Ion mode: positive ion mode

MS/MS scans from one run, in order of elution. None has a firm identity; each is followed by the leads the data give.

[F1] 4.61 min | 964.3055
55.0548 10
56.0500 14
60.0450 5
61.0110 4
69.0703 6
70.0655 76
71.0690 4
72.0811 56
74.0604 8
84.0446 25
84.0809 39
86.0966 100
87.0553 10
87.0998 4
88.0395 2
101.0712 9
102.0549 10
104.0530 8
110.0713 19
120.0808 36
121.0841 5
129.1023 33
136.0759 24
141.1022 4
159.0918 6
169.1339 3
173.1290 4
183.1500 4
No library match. No formula scored well. Small ions: 159.0918 C10H11N2+, 136.0759 C8H10NO+, 129.1023 C6H13N2O+, 120.0808 C8H10N+, 110.0713 C5H8N3+, 102.0549 C4H8NO2+, 101.0712 C4H9N2O+, 87.0553 C3H7N2O+, 86.0966 C5H12N+, 84.0809 C5H10N+, 84.0446 C4H6NO+, 74.0604 C3H8NO+, 72.0811 C4H10N+, 70.0655 C4H8N+, 69.0703 C5H9+, 56.0500 C3H6N+, 55.0548 C4H7+. Commonly read as 136.0759 (tyrosine immonium), 120.0808 (phenylalanine immonium), 110.0713 (histidine immonium), though other structures fit.

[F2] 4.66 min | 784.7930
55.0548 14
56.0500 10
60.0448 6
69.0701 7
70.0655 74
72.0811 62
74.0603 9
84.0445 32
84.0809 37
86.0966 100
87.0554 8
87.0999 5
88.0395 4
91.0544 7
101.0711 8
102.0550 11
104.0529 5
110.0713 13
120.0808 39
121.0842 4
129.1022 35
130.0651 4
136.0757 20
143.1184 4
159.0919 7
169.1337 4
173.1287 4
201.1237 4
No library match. No formula scored well. Small ions: 159.0919 C10H11N2+, 136.0757 C8H10NO+, 129.1022 C6H13N2O+, 120.0808 C8H10N+, 110.0713 C5H8N3+, 102.0550 C4H8NO2+, 101.0711 C4H9N2O+, 91.0544 C7H7+, 87.0554 C3H7N2O+, 86.0966 C5H12N+, 84.0809 C5H10N+, 84.0445 C4H6NO+, 74.0603 C3H8NO+, 72.0811 C4H10N+, 70.0655 C4H8N+, 69.0701 C5H9+, 60.0448 C2H6NO+, 56.0500 C3H6N+, 55.0548 C4H7+. Commonly read as 136.0757 (tyrosine immonium), 120.0808 (phenylalanine immonium), 86.0966 (leucine or isoleucine immonium), though other structures fit.

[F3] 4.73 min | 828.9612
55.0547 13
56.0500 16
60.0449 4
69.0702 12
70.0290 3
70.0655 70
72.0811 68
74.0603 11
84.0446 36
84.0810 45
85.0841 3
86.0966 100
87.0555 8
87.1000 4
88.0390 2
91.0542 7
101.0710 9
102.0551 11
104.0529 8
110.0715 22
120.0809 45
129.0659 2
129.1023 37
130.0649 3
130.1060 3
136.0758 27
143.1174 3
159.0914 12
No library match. No formula scored well. Small ions: 159.0914 C10H11N2+, 136.0758 C8H10NO+, 129.1023 C6H13N2O+, 120.0809 C8H10N+, 110.0715 C5H8N3+, 102.0551 C4H8NO2+, 101.0710 C4H9N2O+, 91.0542 C7H7+, 87.0555 C3H7N2O+, 86.0966 C5H12N+, 84.0810 C5H10N+, 84.0446 C4H6NO+, 74.0603 C3H8NO+, 72.0811 C4H10N+, 70.0655 C4H8N+, 69.0702 C5H9+, 56.0500 C3H6N+, 55.0547 C4H7+. Commonly read as 136.0758 (tyrosine immonium), 120.0809 (phenylalanine immonium), 110.0715 (histidine immonium), though other structures fit.

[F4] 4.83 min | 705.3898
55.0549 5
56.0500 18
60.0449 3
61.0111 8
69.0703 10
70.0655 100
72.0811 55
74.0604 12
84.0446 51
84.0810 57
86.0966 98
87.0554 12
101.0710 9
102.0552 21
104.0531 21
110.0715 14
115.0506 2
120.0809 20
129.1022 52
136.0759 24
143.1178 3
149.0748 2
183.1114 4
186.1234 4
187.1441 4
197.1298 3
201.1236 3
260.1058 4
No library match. No formula scored well. Small ions: 136.0759 C8H10NO+, 129.1022 C6H13N2O+, 120.0809 C8H10N+, 110.0715 C5H8N3+, 102.0552 C4H8NO2+, 101.0710 C4H9N2O+, 87.0554 C3H7N2O+, 86.0966 C5H12N+, 84.0810 C5H10N+, 84.0446 C4H6NO+, 74.0604 C3H8NO+, 72.0811 C4H10N+, 70.0655 C4H8N+, 69.0703 C5H9+, 56.0500 C3H6N+, 55.0549 C4H7+. Commonly read as 136.0759 (tyrosine immonium), 120.0809 (phenylalanine immonium), 86.0966 (leucine or isoleucine immonium), though other structures fit.

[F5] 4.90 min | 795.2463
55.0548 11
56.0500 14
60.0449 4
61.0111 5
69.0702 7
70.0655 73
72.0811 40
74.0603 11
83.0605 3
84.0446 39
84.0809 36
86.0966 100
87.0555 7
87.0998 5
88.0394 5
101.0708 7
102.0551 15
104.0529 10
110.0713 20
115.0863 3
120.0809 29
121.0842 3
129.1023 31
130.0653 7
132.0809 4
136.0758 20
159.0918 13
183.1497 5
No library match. No formula scored well. Small ions: 159.0918 C10H11N2+, 136.0758 C8H10NO+, 130.0653 C9H8N+, 129.1023 C6H13N2O+, 120.0809 C8H10N+, 110.0713 C5H8N3+, 102.0551 C4H8NO2+, 101.0708 C4H9N2O+, 88.0394 C3H6NO2+, 87.0555 C3H7N2O+, 86.0966 C5H12N+, 84.0809 C5H10N+, 84.0446 C4H6NO+, 74.0603 C3H8NO+, 72.0811 C4H10N+, 70.0655 C4H8N+, 69.0702 C5H9+, 56.0500 C3H6N+, 55.0548 C4H7+. Commonly read as 136.0758 (tyrosine immonium), 120.0809 (phenylalanine immonium), 110.0713 (histidine immonium), though other structures fit.

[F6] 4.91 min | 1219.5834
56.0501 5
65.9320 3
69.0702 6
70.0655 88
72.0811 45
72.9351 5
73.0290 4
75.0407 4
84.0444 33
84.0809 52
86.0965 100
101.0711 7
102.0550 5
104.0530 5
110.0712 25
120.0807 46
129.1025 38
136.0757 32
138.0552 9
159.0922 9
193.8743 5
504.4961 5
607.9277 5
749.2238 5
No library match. No formula scored well. Small ions: 159.0922 C10H11N2+, 138.0552 C7H8NO2+, 136.0757 C8H10NO+, 129.1025 C6H13N2O+, 120.0807 C8H10N+, 110.0712 C5H8N3+, 101.0711 C4H9N2O+, 86.0965 C5H12N+, 84.0809 C5H10N+, 84.0444 C4H6NO+, 72.0811 C4H10N+, 70.0655 C4H8N+, 69.0702 C5H9+. Commonly read as 136.0757 (tyrosine immonium), 120.0807 (phenylalanine immonium), 110.0712 (histidine immonium), though other structures fit.

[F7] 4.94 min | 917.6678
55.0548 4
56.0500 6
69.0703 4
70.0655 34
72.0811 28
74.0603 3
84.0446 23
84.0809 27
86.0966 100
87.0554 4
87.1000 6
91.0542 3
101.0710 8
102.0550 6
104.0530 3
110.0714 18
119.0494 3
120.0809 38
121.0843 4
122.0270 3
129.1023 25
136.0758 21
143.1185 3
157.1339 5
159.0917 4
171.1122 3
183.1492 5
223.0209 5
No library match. No formula scored well. Small ions: 136.0758 C8H10NO+, 129.1023 C6H13N2O+, 120.0809 C8H10N+, 110.0714 C5H8N3+, 102.0550 C4H8NO2+, 101.0710 C4H9N2O+, 86.0966 C5H12N+, 84.0809 C5H10N+, 84.0446 C4H6NO+, 72.0811 C4H10N+, 70.0655 C4H8N+, 56.0500 C3H6N+. Commonly read as 136.0758 (tyrosine immonium), 120.0809 (phenylalanine immonium), 110.0714 (histidine immonium), though other structures fit.

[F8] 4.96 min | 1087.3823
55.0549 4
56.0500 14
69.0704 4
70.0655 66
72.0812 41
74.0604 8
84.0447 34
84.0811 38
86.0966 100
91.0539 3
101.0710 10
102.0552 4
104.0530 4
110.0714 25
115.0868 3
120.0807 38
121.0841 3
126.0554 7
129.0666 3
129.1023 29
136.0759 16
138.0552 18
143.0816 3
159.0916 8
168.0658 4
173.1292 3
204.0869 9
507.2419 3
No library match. No formula scored well. Small ions: 159.0916 C10H11N2+, 138.0552 C7H8NO2+, 136.0759 C8H10NO+, 129.1023 C6H13N2O+, 126.0554 C6H8NO2+, 120.0807 C8H10N+, 110.0714 C5H8N3+, 101.0710 C4H9N2O+, 86.0966 C5H12N+, 84.0811 C5H10N+, 84.0447 C4H6NO+, 74.0604 C3H8NO+, 72.0812 C4H10N+, 70.0655 C4H8N+, 56.0500 C3H6N+. Commonly read as 136.0759 (tyrosine immonium), 120.0807 (phenylalanine immonium), 110.0714 (histidine immonium), though other structures fit.

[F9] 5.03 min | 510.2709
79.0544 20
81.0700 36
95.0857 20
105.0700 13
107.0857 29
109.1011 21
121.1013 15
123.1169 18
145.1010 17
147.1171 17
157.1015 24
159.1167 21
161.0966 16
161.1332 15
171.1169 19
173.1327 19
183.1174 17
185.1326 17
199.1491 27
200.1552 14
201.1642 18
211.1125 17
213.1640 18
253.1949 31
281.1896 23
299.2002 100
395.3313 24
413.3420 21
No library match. Tentative formulas, best first: C26H40NO9+, score 0.47. Small ions: 173.1327 C13H17+, 171.1169 C13H15+, 161.1332 C12H17+, 159.1167 C12H15+, 157.1015 C12H13+, 147.1171 C11H15+, 145.1010 C11H13+, 123.1169 C9H15+, 121.1013 C9H13+, 109.1011 C8H13+, 107.0857 C8H11+, 105.0700 C8H9+, 95.0857 C7H11+, 81.0700 C6H9+, 79.0544 C6H7+.

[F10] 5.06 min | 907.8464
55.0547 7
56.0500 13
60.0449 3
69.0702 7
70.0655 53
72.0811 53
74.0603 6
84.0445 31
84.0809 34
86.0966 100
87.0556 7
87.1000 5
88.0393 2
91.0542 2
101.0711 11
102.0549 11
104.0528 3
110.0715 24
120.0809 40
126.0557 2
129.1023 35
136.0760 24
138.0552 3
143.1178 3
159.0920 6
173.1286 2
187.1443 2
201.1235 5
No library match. No formula scored well. Small ions: 159.0920 C10H11N2+, 136.0760 C8H10NO+, 129.1023 C6H13N2O+, 120.0809 C8H10N+, 110.0715 C5H8N3+, 102.0549 C4H8NO2+, 101.0711 C4H9N2O+, 87.0556 C3H7N2O+, 86.0966 C5H12N+, 84.0809 C5H10N+, 84.0445 C4H6NO+, 74.0603 C3H8NO+, 72.0811 C4H10N+, 70.0655 C4H8N+, 69.0702 C5H9+, 56.0500 C3H6N+, 55.0547 C4H7+. Commonly read as 136.0760 (tyrosine immonium), 120.0809 (phenylalanine immonium), 110.0715 (histidine immonium), though other structures fit.

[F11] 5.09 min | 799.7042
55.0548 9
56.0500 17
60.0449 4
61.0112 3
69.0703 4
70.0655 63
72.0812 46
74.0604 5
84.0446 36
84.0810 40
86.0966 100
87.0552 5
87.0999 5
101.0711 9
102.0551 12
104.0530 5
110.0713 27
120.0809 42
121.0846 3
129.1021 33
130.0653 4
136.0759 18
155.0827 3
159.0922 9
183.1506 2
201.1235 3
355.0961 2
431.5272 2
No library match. No formula scored well. Small ions: 159.0922 C10H11N2+, 136.0759 C8H10NO+, 120.0809 C8H10N+, 110.0713 C5H8N3+, 102.0551 C4H8NO2+, 101.0711 C4H9N2O+, 86.0966 C5H12N+, 84.0810 C5H10N+, 84.0446 C4H6NO+, 72.0812 C4H10N+, 70.0655 C4H8N+, 56.0500 C3H6N+, 55.0548 C4H7+. Commonly read as 136.0759 (tyrosine immonium), 120.0809 (phenylalanine immonium), 110.0713 (histidine immonium), though other structures fit.

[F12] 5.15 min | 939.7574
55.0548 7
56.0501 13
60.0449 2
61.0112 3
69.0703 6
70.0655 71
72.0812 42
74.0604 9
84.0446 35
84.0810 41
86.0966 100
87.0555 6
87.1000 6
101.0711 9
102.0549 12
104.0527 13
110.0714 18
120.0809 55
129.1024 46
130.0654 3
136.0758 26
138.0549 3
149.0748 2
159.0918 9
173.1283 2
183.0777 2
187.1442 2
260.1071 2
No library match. No formula scored well. Small ions: 159.0918 C10H11N2+, 136.0758 C8H10NO+, 129.1024 C6H13N2O+, 120.0809 C8H10N+, 110.0714 C5H8N3+, 102.0549 C4H8NO2+, 101.0711 C4H9N2O+, 87.0555 C3H7N2O+, 86.0966 C5H12N+, 84.0810 C5H10N+, 84.0446 C4H6NO+, 74.0604 C3H8NO+, 72.0812 C4H10N+, 70.0655 C4H8N+, 69.0703 C5H9+, 56.0501 C3H6N+, 55.0548 C4H7+. Commonly read as 136.0758 (tyrosine immonium), 120.0809 (phenylalanine immonium), 110.0714 (histidine immonium), though other structures fit.

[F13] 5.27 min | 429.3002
81.0700 20 C6H9+
93.0700 14 C7H9+
95.0855 19 C7H11+
105.0699 24 C8H9+
107.0856 23 C8H11+
109.1011 16 C8H13+
119.0857 16 C9H11+
121.1011 15 C9H13+
133.1011 21 C10H13+
135.1165 15 C10H15+
143.0853 17 C11H11+
145.1014 38 C11H13+
147.1170 15 C11H15+
159.1167 24 C12H15+
161.1326 17 C12H17+
171.1171 22 C13H15+
173.1326 17 C13H17+
185.1327 18 C14H17+
187.1482 15 C14H19+
199.1480 22 C15H19+
213.1641 34 C16H21+
227.1798 26 C17H23+
253.1950 48 C19H25+ (loss of C8H16O4)
281.2261 19 C21H29+ (loss of C6H12O4)
383.2935 27 C26H39O2+ (loss of CH2O2)
411.2873 100
412.2917 17
429.2989 16 precursor
Composition C27H41O4+; not identified further. Likely class: Steroids and steroid derivatives.

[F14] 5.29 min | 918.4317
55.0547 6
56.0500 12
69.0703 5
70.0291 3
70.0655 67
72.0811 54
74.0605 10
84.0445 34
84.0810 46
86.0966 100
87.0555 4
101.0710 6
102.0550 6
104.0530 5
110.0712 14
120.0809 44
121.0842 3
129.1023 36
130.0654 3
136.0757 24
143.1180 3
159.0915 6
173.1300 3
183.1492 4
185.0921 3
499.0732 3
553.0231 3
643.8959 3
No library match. No formula scored well. Small ions: 159.0915 C10H11N2+, 136.0757 C8H10NO+, 129.1023 C6H13N2O+, 120.0809 C8H10N+, 110.0712 C5H8N3+, 102.0550 C4H8NO2+, 101.0710 C4H9N2O+, 86.0966 C5H12N+, 84.0810 C5H10N+, 84.0445 C4H6NO+, 74.0605 C3H8NO+, 72.0811 C4H10N+, 70.0655 C4H8N+, 69.0703 C5H9+, 56.0500 C3H6N+, 55.0547 C4H7+. Commonly read as 136.0757 (tyrosine immonium), 120.0809 (phenylalanine immonium), 86.0966 (leucine or isoleucine immonium), though other structures fit.

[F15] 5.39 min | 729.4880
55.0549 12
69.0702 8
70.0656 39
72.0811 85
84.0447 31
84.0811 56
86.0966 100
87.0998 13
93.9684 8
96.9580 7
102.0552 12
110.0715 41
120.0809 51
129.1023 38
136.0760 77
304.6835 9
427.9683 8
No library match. No formula scored well. Small ions: 136.0760 C8H10NO+, 129.1023 C6H13N2O+, 120.0809 C8H10N+, 110.0715 C5H8N3+, 102.0552 C4H8NO2+, 86.0966 C5H12N+, 84.0811 C5H10N+, 84.0447 C4H6NO+, 72.0811 C4H10N+, 70.0656 C4H8N+, 69.0702 C5H9+, 55.0549 C4H7+. Commonly read as 136.0760 (tyrosine immonium), 120.0809 (phenylalanine immonium), 110.0715 (histidine immonium), though other structures fit.

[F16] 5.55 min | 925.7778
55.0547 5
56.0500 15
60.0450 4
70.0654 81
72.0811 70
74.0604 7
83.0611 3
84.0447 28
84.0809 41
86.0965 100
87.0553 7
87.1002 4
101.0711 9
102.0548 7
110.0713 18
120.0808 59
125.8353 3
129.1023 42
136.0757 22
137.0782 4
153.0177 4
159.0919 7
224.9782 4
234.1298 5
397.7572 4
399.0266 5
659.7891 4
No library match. No formula scored well. Small ions: 159.0919 C10H11N2+, 136.0757 C8H10NO+, 129.1023 C6H13N2O+, 120.0808 C8H10N+, 110.0713 C5H8N3+, 102.0548 C4H8NO2+, 101.0711 C4H9N2O+, 87.0553 C3H7N2O+, 86.0965 C5H12N+, 84.0809 C5H10N+, 84.0447 C4H6NO+, 74.0604 C3H8NO+, 72.0811 C4H10N+, 70.0654 C4H8N+, 56.0500 C3H6N+. Commonly read as 136.0757 (tyrosine immonium), 120.0808 (phenylalanine immonium), 110.0713 (histidine immonium), though other structures fit.

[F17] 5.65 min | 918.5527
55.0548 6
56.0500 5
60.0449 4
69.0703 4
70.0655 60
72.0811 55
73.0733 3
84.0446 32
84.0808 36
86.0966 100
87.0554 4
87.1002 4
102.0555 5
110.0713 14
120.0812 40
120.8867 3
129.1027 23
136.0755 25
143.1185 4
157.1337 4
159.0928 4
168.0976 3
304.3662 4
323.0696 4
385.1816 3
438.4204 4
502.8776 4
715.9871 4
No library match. No formula scored well. Small ions: 129.1027 C6H13N2O+, 120.0812 C8H10N+, 110.0713 C5H8N3+, 102.0555 C4H8NO2+, 86.0966 C5H12N+, 84.0808 C5H10N+, 84.0446 C4H6NO+, 72.0811 C4H10N+, 70.0655 C4H8N+, 56.0500 C3H6N+, 55.0548 C4H7+. Commonly read as 120.0812 (phenylalanine immonium), 86.0966 (leucine or isoleucine immonium), 84.0808 (lysine or pipecolate immonium), though other structures fit.

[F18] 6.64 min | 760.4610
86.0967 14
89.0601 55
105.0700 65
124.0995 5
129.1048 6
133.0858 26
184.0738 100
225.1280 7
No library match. No formula scored well. Small ions: 105.0700 C8H9+, 89.0601 C4H9O2+, 86.0967 C5H12N+. Commonly read as 89.0601 (polyethylene glycol unit), though other structures fit.

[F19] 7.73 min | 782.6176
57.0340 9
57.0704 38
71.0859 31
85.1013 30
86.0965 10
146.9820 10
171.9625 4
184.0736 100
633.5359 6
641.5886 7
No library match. No formula scored well. Small ions: 86.0965 C5H12N+, 85.1013 C6H13+, 71.0859 C5H11+, 57.0704 C4H9+, 57.0340 C3H5O+.

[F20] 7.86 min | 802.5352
86.0966 60 C5H12N+
146.9819 100 C2H5NaO4P+
180.0650 5 C9H10NO3+
184.0738 82
237.0081 6
399.7874 6
472.6596 7
510.2737 6
619.4756 18 C41H63O4+ (loss of C3H15NNaO4P)
Composition C44H78NNaO8P+; not identified further. Likely class: Glycerophospholipids.

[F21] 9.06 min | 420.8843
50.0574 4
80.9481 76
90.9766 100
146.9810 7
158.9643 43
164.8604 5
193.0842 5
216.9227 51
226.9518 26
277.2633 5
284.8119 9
Likely inorganic or metal-containing ion.
